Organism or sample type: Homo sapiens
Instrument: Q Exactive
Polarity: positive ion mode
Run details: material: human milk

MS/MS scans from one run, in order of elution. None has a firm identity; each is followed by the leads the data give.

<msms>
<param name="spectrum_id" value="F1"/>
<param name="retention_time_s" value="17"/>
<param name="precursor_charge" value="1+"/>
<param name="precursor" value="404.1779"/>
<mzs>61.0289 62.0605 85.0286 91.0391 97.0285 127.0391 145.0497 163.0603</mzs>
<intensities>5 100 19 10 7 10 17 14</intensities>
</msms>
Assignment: Low-mass fragments fit 163.0603 C6H11O5+, 145.0497 C6H9O4+, 127.0391 C6H7O3+, 97.0285 C5H5O2+, 91.0391 C3H7O3+, 85.0286 C4H5O2+, 62.0605 C2H8NO+, 61.0289 C2H5O2+. Ranked ion formulas (unconfirmed): C14H30NO12+ 0.12. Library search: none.

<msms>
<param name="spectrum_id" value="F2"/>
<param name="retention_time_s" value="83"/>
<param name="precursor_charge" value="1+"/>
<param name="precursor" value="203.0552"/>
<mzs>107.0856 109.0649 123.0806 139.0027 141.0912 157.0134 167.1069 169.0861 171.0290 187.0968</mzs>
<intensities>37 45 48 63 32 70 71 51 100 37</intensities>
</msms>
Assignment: C8H11O6+; most likely C8H10O6 as [M+H]+. No structure assigned.

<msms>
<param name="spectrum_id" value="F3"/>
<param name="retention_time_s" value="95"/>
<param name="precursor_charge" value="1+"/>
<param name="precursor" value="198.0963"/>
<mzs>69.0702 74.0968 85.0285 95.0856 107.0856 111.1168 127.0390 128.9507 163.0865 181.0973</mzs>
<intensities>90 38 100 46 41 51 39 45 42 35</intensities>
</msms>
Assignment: Low-mass fragments fit 111.1168 C8H15+, 107.0856 C8H11+, 95.0856 C7H11+, 74.0968 C4H12N+, 69.0702 C5H9+. No confident formula. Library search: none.

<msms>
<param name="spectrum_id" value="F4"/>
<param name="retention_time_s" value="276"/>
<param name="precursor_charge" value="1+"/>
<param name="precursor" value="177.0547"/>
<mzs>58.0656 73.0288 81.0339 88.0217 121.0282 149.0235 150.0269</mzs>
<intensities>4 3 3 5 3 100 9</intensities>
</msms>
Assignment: [M+H-H2O]+ of C10H10O4, probably Monoethyl phthalate, CCOC(=O)c1ccccc1C(=O)O.
Possible structures for C10H10O4 [M+H-H2O]+ (probability): Monoethyl phthalate, CCOC(=O)c1ccccc1C(=O)O 0.73 | not listed 0.27
Annotated peaks: 149.0235 C8H5O3+ (loss of C2H4)

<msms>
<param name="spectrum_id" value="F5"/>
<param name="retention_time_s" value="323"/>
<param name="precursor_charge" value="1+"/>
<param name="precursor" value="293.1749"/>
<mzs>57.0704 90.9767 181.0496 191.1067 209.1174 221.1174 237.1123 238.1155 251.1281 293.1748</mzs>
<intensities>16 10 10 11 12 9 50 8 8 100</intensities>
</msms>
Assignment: The ion is C17H25O4+. This scan alone may not settle the call.
Annotated peaks: 293.1748 precursor | 251.1281 C14H19O4+ (loss of C3H6) | 237.1123 C13H17O4+ (loss of C4H8) | 221.1174 C13H17O3+ (loss of C4H8O) | 209.1174 C12H17O3+ (loss of C5H8O) | 191.1067 C12H15O2+ (loss of C5H10O2) | 181.0496 C9H9O4+ (loss of C8H16) | 57.0704 C4H9+

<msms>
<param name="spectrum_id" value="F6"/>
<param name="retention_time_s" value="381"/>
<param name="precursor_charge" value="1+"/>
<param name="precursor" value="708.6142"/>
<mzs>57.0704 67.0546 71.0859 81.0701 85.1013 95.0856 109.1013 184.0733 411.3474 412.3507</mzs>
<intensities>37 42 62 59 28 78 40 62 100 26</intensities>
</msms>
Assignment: Low-mass fragments fit 109.1013 C8H13+, 95.0856 C7H11+, 85.1013 C6H13+, 81.0701 C6H9+, 71.0859 C5H11+, 67.0546 C5H7+, 57.0704 C4H9+. No confident formula. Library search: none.

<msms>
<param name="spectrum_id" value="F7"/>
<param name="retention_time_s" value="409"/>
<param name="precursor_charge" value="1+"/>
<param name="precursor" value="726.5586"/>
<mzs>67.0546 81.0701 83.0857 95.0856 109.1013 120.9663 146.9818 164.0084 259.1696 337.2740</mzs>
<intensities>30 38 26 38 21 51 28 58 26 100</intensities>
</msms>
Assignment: Low-mass fragments fit 109.1013 C8H13+, 95.0856 C7H11+, 83.0857 C6H11+, 81.0701 C6H9+, 67.0546 C5H7+. No confident formula. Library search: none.

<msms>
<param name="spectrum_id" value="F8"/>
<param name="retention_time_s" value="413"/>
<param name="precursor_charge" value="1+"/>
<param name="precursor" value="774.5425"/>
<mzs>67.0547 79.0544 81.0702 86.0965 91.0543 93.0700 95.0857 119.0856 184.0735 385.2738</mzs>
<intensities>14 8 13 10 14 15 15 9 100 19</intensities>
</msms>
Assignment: The ion is C45H77NO7P+. This scan alone may not settle the call.
Annotated peaks: 385.2738 C25H37O3+ | 184.0735 C5H15NO4P+ | 119.0856 C9H11+ | 95.0857 C7H11+ | 93.0700 C7H9+ | 91.0543 C7H7+ | 86.0965 C5H12N+ | 81.0702 C6H9+ | 79.0544 C6H7+ | 67.0547 C5H7+

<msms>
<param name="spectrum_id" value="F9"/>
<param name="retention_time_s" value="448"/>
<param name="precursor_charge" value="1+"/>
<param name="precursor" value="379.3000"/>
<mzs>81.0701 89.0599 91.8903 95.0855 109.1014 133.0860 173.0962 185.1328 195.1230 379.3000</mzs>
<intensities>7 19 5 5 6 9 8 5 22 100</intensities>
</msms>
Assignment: The ion is C27H39O+. This scan alone may not settle the call.
